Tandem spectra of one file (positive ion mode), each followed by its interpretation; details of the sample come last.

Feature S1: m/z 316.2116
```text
81.0704 | 52 C6H9+
84.0813 | 48 C5H10N+
85.0653 | 39 C5H9O+
99.0445 | 33 C5H7O2+
102.0917 | 408 C5H12NO+
103.0949 | 25
115.0391 | 64 C5H7O3+
123.1170 | 133 C9H15+
128.1070 | 20
144.0655 | 20
159.0651 | 185 C7H11O4+
160.0684 | 20
176.0916 | 173 C7H14NO4+
177.0946 | 15
184.1697 | 22
216.1229 | 730 C10H18NO4+
217.1263 | 104
316.2114 | 999 C16H30NO5+ (precursor)
```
[M+H]+ of C16H29NO5; best candidate, uncertain: COC(=O)CCC(=O)OCCN1C(C)(C)CC(O)CC1(C)C. Estimated probability 0.64. RT = 85 s.
Structure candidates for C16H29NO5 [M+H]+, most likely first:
- COC(=O)CCC(=O)OCCN1C(C)(C)CC(O)CC1(C)C: 0.64
- C=C(CC(=O)OC)OOCCN1C(C)(C)CC(O)CC1(C)C: 0.06
- COC(=O)CCC(=O)OCCN1C(C)(C)CCC(O)C1(C)C: 0.03
- none of these: 0.27

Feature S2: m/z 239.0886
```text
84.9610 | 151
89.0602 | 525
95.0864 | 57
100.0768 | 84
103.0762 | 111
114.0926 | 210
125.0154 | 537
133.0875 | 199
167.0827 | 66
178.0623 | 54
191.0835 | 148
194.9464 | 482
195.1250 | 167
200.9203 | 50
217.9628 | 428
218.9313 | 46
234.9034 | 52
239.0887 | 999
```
Best ion formula, uncertain: C10H16NaO5+. Another ion of the same compound would help confirm this. Much of the strong signal is not assigned to this ion. RT = 85 s

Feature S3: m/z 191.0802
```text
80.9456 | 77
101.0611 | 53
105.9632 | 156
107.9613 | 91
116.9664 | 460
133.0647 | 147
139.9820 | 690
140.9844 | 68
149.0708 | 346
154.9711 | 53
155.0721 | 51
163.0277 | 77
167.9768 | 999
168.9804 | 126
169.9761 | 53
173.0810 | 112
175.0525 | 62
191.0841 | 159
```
Reads as inorganic or metal-containing ion. A better scan would help confirm this. Estimated probability 0.76. RT = 88 s

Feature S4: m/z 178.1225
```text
88.0227 | 17
91.0546 | 130 C7H7+ loss of C4H9NO
108.0823 | 16
119.0493 | 458 C8H7O+ loss of C3H9N
120.0540 | 42
121.0654 | 11
123.0917 | 41
132.1035 | 22
132.9599 | 15
135.0934 | 15
137.0709 | 102
149.0710 | 57
155.9744 | 48
161.0707 | 52
163.0523 | 81
172.9530 | 36
174.9874 | 97
178.1224 | 999 C11H16NO+ (precursor)
```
Best ion formula, uncertain: C11H16NO+. Estimated probability 0.81. RT = 90 s

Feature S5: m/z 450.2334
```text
83.0504 | 62 C5H7O+
101.0609 | 21
111.0444 | 135 C6H7O2+
127.0764 | 21
155.0701 | 999
156.0759 | 74
173.0806 | 219 C8H13O4+
217.1073 | 170 C10H17O5+
218.1136 | 20
389.1836 | 92 C18H29O9+ loss of C2H7NO
433.1502 | 32
433.2066 | 934 C20H33O10+ loss of NH3
434.1557 | 24
434.2093 | 258
435.2170 | 26
```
[M+NH4]+ of C20H32O10, probably 1,4,7,14,17,20-hexaoxacyclohexacosane-8,13,21,26-tetrone, O=C1CCCCC(=O)OCCOCCOC(=O)CCCCC(=O)OCCOCCO1. Estimated probability 0.74. RT = 82 s.
Structure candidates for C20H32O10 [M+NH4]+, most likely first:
- 1,4,7,14,17,20-hexaoxacyclohexacosane-8,13,21,26-tetrone, O=C1CCCCC(=O)OCCOCCOC(=O)CCCCC(=O)OCCOCCO1: 0.74
- none of these: 0.26

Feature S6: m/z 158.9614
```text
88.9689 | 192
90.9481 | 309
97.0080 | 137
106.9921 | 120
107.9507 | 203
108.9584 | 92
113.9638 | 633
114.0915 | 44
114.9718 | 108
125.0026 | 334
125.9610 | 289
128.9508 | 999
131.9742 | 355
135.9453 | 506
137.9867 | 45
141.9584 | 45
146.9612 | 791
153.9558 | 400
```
Reads as inorganic or metal-containing ion. Estimated probability 0.80. RT = 82 s

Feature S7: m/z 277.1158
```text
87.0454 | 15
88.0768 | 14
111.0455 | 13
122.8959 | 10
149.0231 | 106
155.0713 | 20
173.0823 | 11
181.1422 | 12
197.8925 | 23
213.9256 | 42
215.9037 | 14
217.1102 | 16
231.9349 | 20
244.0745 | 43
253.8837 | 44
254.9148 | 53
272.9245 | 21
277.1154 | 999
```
The ion is C12H18N2NaO4+. Another ion of the same compound would help confirm this. RT = 85 s

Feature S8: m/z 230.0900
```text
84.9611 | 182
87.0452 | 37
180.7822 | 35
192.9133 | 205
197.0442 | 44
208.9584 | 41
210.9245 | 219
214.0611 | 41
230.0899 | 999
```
The ion is C10H13N3NaO2+. Another ion of the same compound would help confirm this. RT = 91 s

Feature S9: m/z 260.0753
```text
83.0502 | 101 C5H7O+
84.9610 | 127
87.0452 | 39
111.0455 | 128 C6H7O2+
114.0929 | 174
127.0766 | 40
129.0558 | 46 C6H9O3+
149.0231 | 214
155.0701 | 999
173.0807 | 314 C7H10N4Na+ loss of C2HNO3
174.0659 | 217 C9H8N3O+ loss of H3N2NaO2
200.0458 | 250
216.0788 | 39
217.0726 | 125
237.9123 | 180
243.0491 | 242 C9H8N4NaO3+ loss of NH3
244.0716 | 669
260.0760 | 513 C9H11N5NaO3+ (precursor)
```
C9H11N5NaO3+; most likely C9H11N5O3 as [M+Na]+. No structure assigned. A better scan would help confirm this. Estimated probability 0.71. RT = 91 s

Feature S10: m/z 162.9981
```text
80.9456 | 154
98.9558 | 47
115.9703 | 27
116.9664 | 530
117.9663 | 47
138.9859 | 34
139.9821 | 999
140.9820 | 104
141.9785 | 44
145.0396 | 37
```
Reads as inorganic or metal-containing ion. Estimated probability 0.80. RT = 91 s

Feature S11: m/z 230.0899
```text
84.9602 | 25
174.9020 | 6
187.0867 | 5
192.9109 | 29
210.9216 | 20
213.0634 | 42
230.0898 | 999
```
The ion is C10H13N3NaO2+. Another ion of the same compound would help confirm this. RT = 85 s

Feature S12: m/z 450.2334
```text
83.0502 | 41 C5H7O+
111.0444 | 122 C6H7O2+
129.0562 | 48 C6H9O3+
155.0701 | 999
156.0735 | 87
173.0807 | 218 C8H13O4+
217.1069 | 151 C10H17O5+
389.1791 | 91 C18H29O9+ loss of C2H7NO
433.2064 | 709 C20H33O10+ loss of NH3
434.2099 | 215
```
[M+NH4]+ of C20H32O10, probably 1,4,7,14,17,20-hexaoxacyclohexacosane-8,13,21,26-tetrone, O=C1CCCCC(=O)OCCOCCOC(=O)CCCCC(=O)OCCOCCO1. Estimated probability 0.74. RT = 88 s.
Structure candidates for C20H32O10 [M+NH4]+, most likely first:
- 1,4,7,14,17,20-hexaoxacyclohexacosane-8,13,21,26-tetrone, O=C1CCCCC(=O)OCCOCCOC(=O)CCCCC(=O)OCCOCCO1: 0.74
- none of these: 0.26

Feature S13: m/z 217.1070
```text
83.0497 | 178 C5H7O+
85.0652 | 37
87.0447 | 35
89.0601 | 97 C4H9O2+
101.0601 | 151 C5H9O2+
111.0443 | 534 C6H7O2+
112.0478 | 42
127.0752 | 64 C7H11O2+ loss of C3H6O3
129.0546 | 209 C6H9O3+ loss of C4H8O2
155.0702 | 999
156.0737 | 87
173.0807 | 763 C8H13O4+ loss of C2H4O
174.0842 | 86
193.9476 | 34
194.9434 | 349
195.9434 | 46
199.0967 | 77 C10H15O4+ loss of H2O
217.1065 | 806 C10H17O5+ (precursor)
```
Best ion formula, uncertain: C10H17O5+. Estimated probability 0.86. RT = 81 s

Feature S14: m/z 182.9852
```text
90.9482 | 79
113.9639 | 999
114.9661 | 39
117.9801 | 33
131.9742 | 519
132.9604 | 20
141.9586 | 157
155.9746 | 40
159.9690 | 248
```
Reads as inorganic or metal-containing ion. Estimated probability 0.80. RT = 84 s

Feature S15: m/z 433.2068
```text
83.0496 | 70 C5H7O+
101.0601 | 20
111.0443 | 140 C6H7O2+
113.0598 | 26
127.0754 | 53 C7H11O2+
129.0546 | 46 C6H9O3+
155.0701 | 999
156.0735 | 100
173.0807 | 192 C8H13O4+
199.0965 | 21
217.1068 | 148 C10H17O5+
261.1331 | 21
389.1800 | 77 C18H29O9+ loss of C2H4O
390.1835 | 20
433.2063 | 325 C20H33O10+ (precursor)
```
[M+H]+ of C20H32O10; best candidate, uncertain: 1,4,7,14,17,20-hexaoxacyclohexacosane-8,13,21,26-tetrone, O=C1CCCCC(=O)OCCOCCOC(=O)CCCCC(=O)OCCOCCO1. Class: Carboxylic acids and derivatives. Estimated probability 0.67. RT = 88 s.
Structure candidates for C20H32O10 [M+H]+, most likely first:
- 1,4,7,14,17,20-hexaoxacyclohexacosane-8,13,21,26-tetrone, O=C1CCCCC(=O)OCCOCCOC(=O)CCCCC(=O)OCCOCCO1: 0.67
- none of these: 0.33

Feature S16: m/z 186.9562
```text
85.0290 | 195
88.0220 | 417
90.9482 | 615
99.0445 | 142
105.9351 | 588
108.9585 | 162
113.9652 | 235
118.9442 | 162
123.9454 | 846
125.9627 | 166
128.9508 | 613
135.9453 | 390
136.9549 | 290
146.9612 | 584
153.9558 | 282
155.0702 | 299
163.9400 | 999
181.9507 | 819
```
Reads as inorganic or metal-containing ion. Estimated probability 0.80. RT = 86 s

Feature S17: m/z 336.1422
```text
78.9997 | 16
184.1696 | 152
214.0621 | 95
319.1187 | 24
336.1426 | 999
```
The ion is C16H19N5NaO2+. A better scan would help confirm this. RT = 87 s

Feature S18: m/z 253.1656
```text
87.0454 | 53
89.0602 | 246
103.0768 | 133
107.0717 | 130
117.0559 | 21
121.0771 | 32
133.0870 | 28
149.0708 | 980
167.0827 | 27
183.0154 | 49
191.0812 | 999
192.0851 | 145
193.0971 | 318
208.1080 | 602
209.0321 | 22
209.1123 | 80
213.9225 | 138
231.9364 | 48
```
Best ion formula, uncertain: C11H25O6+. A better scan would help confirm this. Much of the strong signal is not assigned to this ion. RT = 85 s

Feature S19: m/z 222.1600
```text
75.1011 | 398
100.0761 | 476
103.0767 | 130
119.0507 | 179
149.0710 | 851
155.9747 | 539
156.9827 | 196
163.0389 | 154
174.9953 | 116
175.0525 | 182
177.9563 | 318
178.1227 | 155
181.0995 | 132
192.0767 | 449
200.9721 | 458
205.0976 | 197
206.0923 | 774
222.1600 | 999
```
C12H20N3O+; most likely C12H19N3O as [M+H]+. No structure assigned. Much of the strong signal is not assigned to this ion. RT = 82 s

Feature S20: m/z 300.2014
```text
84.9607 | 31
89.0602 | 999 C4H9O2+ from *CCOCCO
90.0644 | 40
107.0714 | 42 C4H11O3+ from *OCCOCCO
123.0930 | 101
133.0859 | 637
140.0690 | 35
149.0728 | 93
151.0884 | 140
156.1412 | 28
177.1148 | 169
193.0989 | 88
194.1813 | 23
214.0588 | 163
239.1525 | 33
243.0889 | 143
283.1750 | 508 C12H27O7+ loss of NH3
284.1825 | 95
```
[M+NH4]+ of C12H26O7, probably Hexaethylene glycol, OCCOCCOCCOCCOCCOCCO. A better scan would help confirm this. Estimated probability 0.73. RT = 86 s.
Structure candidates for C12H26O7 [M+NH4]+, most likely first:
- Hexaethylene glycol, OCCOCCOCCOCCOCCOCCO: 0.73
- none of these: 0.27

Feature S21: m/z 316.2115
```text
81.0704 | 81 C6H9+
84.0813 | 49 C5H10N+
102.0917 | 999 C5H12NO+
103.0950 | 59
115.0405 | 59 C5H7O3+
123.0918 | 71
123.1169 | 247 C9H15+
124.1214 | 21
128.1070 | 42 C7H14NO+
159.0671 | 65
176.0918 | 49 C7H14NO4+
184.1725 | 37
216.1226 | 268 C10H18NO4+
217.1296 | 36
245.0671 | 31
316.2112 | 805 C16H30NO5+ (precursor)
```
C16H30NO5+; most likely C16H29NO5 as [M+H]+. No structure assigned. Class: Fatty Acyls. Estimated probability 0.89. RT = 91 s.
Structure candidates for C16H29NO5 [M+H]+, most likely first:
- COC(=O)CCC(=O)OCCN1C(C)(C)CC(O)CC1(C)C: 0.11
- CC1(C)CC(OC(=O)CCCC(=O)O)CC(C)(C)N1CCO (in silico): 0.03
- COC(=O)CCC(=O)OC1CC(C)(C)N(CCO)C(C)(C)C1 (in silico): 0.03
- none of these: 0.83

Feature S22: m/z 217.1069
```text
83.0497 | 168 C5H7O+
87.0445 | 33
89.0602 | 82 C4H9O2+
101.0601 | 133 C5H9O2+
111.0443 | 530 C6H7O2+
112.0476 | 39
127.0756 | 48 C7H11O2+ loss of C3H6O3
129.0547 | 191 C6H9O3+ loss of C4H8O2
155.0701 | 999
156.0735 | 104
173.0807 | 739 C8H13O4+ loss of C2H4O
174.0840 | 76
193.9470 | 31
194.9434 | 351
195.9427 | 33
199.0961 | 74 C10H15O4+ loss of H2O
201.1021 | 43
217.1064 | 770 C10H17O5+ (precursor)
```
Best ion formula, uncertain: C10H17O5+. Estimated probability 0.86. RT = 87 s

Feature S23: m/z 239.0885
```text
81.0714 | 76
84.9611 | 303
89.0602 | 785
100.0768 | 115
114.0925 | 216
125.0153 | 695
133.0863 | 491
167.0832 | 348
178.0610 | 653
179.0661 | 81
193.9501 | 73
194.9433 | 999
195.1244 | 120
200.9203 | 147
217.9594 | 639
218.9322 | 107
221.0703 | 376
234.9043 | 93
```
By mass alone: 89.0602 C4H9O2+, 81.0714 C6H9+. RT = 91 s

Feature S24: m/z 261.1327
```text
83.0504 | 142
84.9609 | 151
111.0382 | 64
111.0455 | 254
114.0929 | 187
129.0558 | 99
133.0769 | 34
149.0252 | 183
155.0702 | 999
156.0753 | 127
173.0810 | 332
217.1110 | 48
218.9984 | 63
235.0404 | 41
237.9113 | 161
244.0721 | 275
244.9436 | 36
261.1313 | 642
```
Probably not a sample metabolite as such: magnesium adduct ion, MgC12H19N3O2+. Estimated probability 0.65. RT = 84 s

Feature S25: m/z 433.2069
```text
83.0497 | 78 C5H7O+
111.0443 | 142 C6H7O2+
113.0599 | 21
127.0754 | 48 C7H11O2+
129.0547 | 47 C6H9O3+
155.0701 | 999
156.0735 | 108
173.0807 | 207 C8H13O4+
199.0964 | 20
217.1068 | 151 C10H17O5+
261.1328 | 25
389.1802 | 74 C18H29O9+ loss of C2H4O
390.1837 | 21
433.2065 | 320 C20H33O10+ (precursor)
```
[M+H]+ of C20H32O10; best candidate, uncertain: 1,4,7,14,17,20-hexaoxacyclohexacosane-8,13,21,26-tetrone, O=C1CCCCC(=O)OCCOCCOC(=O)CCCCC(=O)OCCOCCO1. Class: Carboxylic acids and derivatives. Estimated probability 0.67. RT = 82 s.
Structure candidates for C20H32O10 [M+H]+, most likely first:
- 1,4,7,14,17,20-hexaoxacyclohexacosane-8,13,21,26-tetrone, O=C1CCCCC(=O)OCCOCCOC(=O)CCCCC(=O)OCCOCCO1: 0.67
- none of these: 0.33

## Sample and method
Organism or sample type: Homo sapiens
Instrument: Q Exactive
Study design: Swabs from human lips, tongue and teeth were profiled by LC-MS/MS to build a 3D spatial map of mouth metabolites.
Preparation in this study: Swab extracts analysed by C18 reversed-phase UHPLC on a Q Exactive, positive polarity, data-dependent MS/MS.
Method: C18 RP-UHPLC, Q Exactive, positive mode
Material: mouth swab
Study: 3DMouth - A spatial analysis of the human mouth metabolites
